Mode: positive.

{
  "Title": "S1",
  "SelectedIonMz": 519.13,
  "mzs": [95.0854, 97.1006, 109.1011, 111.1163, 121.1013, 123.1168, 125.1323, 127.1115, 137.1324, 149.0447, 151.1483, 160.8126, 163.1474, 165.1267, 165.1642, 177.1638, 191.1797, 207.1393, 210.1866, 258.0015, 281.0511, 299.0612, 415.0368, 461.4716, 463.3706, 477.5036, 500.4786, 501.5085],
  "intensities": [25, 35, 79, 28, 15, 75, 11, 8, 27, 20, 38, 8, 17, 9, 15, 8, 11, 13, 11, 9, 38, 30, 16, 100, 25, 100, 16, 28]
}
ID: By mass alone: 165.1642 C12H21+, 163.1474 C12H19+, 151.1483 C11H19+, 137.1324 C10H17+, 125.1323 C9H17+, 123.1168 C9H15+, 121.1013 C9H13+, 111.1163 C8H15+, 109.1011 C8H13+, 97.1006 C7H13+, 95.0854 C7H11+. Retention 56.0 min.

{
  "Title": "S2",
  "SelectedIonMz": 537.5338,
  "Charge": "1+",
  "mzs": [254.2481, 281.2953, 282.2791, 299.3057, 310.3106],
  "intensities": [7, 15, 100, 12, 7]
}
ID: Not annotated. Retention 58.0 min.

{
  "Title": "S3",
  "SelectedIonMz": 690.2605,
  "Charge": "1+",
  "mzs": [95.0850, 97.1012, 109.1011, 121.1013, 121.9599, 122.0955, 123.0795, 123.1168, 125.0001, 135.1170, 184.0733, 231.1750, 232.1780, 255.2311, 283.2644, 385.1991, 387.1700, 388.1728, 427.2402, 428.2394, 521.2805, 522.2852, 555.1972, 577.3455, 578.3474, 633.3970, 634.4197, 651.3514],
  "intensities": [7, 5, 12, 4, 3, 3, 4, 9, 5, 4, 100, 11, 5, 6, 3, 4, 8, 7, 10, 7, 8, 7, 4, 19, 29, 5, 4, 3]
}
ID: By mass alone: 123.1168 C9H15+, 109.1011 C8H13+, 97.1012 C7H13+, 95.0850 C7H11+. Retention 57.0 min.

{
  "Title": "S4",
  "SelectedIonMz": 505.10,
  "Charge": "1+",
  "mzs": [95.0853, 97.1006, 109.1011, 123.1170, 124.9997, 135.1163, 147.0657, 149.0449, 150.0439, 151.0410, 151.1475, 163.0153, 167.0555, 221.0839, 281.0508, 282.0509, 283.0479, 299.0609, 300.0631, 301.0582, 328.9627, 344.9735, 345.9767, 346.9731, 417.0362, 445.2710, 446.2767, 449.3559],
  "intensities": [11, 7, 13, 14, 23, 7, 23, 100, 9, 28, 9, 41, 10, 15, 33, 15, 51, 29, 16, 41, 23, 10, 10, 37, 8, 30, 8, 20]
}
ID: By mass alone: 151.1475 C11H19+, 135.1163 C10H15+, 123.1170 C9H15+, 109.1011 C8H13+, 97.1006 C7H13+, 95.0853 C7H11+. Retention 56.0 min.

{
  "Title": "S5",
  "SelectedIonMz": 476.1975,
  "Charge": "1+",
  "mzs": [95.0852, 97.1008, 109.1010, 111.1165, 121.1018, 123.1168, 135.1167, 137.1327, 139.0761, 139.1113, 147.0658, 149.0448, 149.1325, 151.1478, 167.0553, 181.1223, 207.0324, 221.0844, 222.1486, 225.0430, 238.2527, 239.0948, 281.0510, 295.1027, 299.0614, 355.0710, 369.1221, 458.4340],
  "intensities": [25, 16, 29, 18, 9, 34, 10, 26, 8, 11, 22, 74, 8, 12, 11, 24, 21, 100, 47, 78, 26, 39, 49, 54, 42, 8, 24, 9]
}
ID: By mass alone: 151.1478 C11H19+, 149.1325 C11H17+, 139.0761 C8H11O2+, 137.1327 C10H17+, 135.1167 C10H15+, 123.1168 C9H15+, 121.1018 C9H13+, 111.1165 C8H15+, 109.1010 C8H13+, 97.1008 C7H13+, 95.0852 C7H11+. Retention 56.6 min.

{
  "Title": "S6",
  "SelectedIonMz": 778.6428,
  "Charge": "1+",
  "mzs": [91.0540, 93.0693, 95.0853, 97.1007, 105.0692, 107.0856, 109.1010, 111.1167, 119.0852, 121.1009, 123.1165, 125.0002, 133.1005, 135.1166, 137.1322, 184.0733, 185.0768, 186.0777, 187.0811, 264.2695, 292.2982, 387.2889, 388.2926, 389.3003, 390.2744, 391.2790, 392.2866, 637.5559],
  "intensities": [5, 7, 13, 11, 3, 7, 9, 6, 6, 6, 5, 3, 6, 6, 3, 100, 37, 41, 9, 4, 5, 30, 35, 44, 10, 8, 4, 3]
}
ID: By mass alone: 135.1166 C10H15+, 133.1005 C10H13+, 123.1165 C9H15+, 121.1009 C9H13+, 119.0852 C9H11+, 111.1167 C8H15+, 109.1010 C8H13+, 107.0856 C8H11+, 97.1007 C7H13+, 95.0853 C7H11+, 93.0693 C7H9+, 91.0540 C7H7+. Retention 57.7 min.

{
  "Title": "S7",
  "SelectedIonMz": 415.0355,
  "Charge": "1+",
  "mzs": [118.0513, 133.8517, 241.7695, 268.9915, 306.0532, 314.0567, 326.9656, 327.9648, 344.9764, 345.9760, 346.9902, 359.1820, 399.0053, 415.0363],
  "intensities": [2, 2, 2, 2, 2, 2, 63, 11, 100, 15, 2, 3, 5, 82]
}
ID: Likely inorganic or metal-containing ion. Retention 56.5 min.

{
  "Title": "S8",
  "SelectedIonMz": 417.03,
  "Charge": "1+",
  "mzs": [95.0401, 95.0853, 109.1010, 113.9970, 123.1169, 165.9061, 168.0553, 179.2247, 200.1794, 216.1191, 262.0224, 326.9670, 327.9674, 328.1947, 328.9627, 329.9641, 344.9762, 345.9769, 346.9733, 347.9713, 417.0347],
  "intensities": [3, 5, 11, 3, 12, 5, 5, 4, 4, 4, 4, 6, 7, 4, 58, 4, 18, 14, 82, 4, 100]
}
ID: Likely inorganic or metal-containing ion. Retention 56.4 min.

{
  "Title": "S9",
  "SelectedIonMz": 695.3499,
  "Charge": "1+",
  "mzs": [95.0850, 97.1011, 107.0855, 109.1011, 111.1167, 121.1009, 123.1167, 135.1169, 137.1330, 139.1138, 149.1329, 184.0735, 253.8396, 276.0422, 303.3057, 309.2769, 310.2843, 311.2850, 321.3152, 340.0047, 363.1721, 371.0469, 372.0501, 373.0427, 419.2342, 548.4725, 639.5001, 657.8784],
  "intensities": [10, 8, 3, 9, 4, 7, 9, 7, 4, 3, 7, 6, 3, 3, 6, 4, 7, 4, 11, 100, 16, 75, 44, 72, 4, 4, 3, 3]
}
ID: By mass alone: 149.1329 C11H17+, 135.1169 C10H15+, 123.1167 C9H15+, 121.1009 C9H13+, 109.1011 C8H13+, 97.1011 C7H13+, 95.0850 C7H11+. Retention 57.8 min.

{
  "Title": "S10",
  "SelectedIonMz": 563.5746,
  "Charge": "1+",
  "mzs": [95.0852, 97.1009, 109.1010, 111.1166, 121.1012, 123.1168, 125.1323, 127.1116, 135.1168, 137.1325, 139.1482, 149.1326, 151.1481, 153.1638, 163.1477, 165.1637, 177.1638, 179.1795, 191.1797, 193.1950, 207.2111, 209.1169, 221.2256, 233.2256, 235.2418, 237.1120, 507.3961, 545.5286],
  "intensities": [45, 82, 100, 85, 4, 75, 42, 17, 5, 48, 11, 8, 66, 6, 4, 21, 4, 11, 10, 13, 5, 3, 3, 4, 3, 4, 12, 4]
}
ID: By mass alone: 165.1637 C12H21+, 153.1638 C11H21+, 151.1481 C11H19+, 149.1326 C11H17+, 139.1482 C10H19+, 137.1325 C10H17+, 125.1323 C9H17+, 123.1168 C9H15+, 111.1166 C8H15+, 109.1010 C8H13+, 97.1009 C7H13+, 95.0852 C7H11+. Retention 57.9 min.

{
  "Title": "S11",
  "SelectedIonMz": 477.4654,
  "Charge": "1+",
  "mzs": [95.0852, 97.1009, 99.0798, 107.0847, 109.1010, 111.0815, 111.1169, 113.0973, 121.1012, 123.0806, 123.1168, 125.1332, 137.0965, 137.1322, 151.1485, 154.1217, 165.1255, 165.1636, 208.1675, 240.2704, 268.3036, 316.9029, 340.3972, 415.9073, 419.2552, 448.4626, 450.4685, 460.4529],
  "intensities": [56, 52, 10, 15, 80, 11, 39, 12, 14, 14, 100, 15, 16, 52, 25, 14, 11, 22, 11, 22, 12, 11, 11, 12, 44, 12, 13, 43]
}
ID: By mass alone: 165.1636 C12H21+, 151.1485 C11H19+, 137.1322 C10H17+, 137.0965 C9H13O+, 125.1332 C9H17+, 123.1168 C9H15+, 123.0806 C8H11O+, 121.1012 C9H13+, 111.1169 C8H15+, 109.1010 C8H13+, 107.0847 C8H11+, 97.1009 C7H13+, 95.0852 C7H11+. Retention 57.6 min.

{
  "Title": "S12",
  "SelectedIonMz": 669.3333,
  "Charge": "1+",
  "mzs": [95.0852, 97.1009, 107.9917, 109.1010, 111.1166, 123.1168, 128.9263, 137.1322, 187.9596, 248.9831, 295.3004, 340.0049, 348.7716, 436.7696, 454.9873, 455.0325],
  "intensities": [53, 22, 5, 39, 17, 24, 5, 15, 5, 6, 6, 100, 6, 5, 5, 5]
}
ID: By mass alone: 137.1322 C10H17+, 123.1168 C9H15+, 111.1166 C8H15+, 109.1010 C8H13+, 97.1009 C7H13+, 95.0852 C7H11+. Retention 56.6 min.

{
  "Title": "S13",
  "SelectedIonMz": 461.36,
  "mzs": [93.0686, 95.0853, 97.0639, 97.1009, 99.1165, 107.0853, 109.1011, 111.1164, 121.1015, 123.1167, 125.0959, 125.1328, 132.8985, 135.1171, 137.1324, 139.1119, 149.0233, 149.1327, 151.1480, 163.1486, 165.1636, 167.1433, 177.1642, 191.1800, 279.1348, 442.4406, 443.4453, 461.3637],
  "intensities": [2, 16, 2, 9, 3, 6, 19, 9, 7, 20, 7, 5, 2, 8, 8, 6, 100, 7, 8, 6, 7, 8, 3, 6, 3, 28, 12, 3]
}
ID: By mass alone: 167.1433 C11H19O+, 165.1636 C12H21+, 163.1486 C12H19+, 151.1480 C11H19+, 149.1327 C11H17+, 139.1119 C9H15O+, 137.1324 C10H17+, 135.1171 C10H15+, 125.0959 C8H13O+, 123.1167 C9H15+, 121.1015 C9H13+, 111.1164 C8H15+, 109.1011 C8H13+, 107.0853 C8H11+, 97.1009 C7H13+, 95.0853 C7H11+. Retention 57.0 min.

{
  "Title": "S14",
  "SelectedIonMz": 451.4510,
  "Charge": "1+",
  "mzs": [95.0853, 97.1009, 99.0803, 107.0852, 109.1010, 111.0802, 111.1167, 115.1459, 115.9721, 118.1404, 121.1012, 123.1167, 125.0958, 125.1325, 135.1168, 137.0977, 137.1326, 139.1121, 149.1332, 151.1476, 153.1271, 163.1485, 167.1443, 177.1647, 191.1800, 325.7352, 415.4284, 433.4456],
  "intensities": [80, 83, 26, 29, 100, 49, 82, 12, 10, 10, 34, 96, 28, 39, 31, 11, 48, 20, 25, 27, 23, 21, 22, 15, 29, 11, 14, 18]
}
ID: By mass alone: 163.1485 C12H19+, 151.1476 C11H19+, 149.1332 C11H17+, 139.1121 C9H15O+, 137.1326 C10H17+, 135.1168 C10H15+, 125.1325 C9H17+, 123.1167 C9H15+, 121.1012 C9H13+, 111.1167 C8H15+, 109.1010 C8H13+, 107.0852 C8H11+, 97.1009 C7H13+, 95.0853 C7H11+. Retention 56.3 min.

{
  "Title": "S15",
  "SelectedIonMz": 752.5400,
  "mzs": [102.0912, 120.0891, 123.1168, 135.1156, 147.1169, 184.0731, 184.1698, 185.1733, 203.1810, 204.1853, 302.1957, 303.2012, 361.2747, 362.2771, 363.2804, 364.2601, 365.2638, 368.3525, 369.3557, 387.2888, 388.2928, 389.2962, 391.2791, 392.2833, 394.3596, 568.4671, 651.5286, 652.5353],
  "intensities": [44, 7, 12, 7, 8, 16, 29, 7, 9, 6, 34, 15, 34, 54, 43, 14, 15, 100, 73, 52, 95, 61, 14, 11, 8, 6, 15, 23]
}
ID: By mass alone: 147.1169 C11H15+, 123.1168 C9H15+. Retention 55.9 min.

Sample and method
Organism: Homo sapiens
MS platform: LTQ Orbitrap Velos
Preparation in this study: MPLEx chloroform/methanol extraction, lipid (organic) phase analysed by LC-MS/MS on LTQ Orbitrap Velos, HSS T3 column, positive mode.
Method: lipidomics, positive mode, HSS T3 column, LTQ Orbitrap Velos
Extract: MPLEx chloroform phase (lipids)
Material: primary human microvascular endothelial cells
Time: 48 h
Treatment: icMERS-CoV infection
Study: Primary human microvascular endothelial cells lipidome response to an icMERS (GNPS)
